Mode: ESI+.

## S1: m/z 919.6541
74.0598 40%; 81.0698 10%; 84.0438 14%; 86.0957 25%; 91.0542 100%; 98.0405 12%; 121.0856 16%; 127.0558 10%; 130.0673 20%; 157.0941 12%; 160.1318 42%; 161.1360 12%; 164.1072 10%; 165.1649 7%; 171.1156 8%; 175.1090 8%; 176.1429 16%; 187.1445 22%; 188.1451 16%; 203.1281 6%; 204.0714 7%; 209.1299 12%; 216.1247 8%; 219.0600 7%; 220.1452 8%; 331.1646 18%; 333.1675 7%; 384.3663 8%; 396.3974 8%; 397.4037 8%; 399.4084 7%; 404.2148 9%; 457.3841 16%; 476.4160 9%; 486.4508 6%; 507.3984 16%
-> Fragments with one fitting formula: 164.1072 C10H14NO+, 121.0856 C5H13O3+, 91.0542 C7H7+, 86.0957 C5H12N+, 84.0438 C4H6NO+, 81.0698 C6H9+, 74.0598 C3H8NO+. RT 739 s.

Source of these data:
Organism: Tunicata
Acquired on: 6545 Q-TOF LC/MS
Preparation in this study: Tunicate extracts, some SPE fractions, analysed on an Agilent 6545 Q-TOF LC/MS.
Material: tunicate
Method: Agilent 6545 Q-TOF LC/MS
Project: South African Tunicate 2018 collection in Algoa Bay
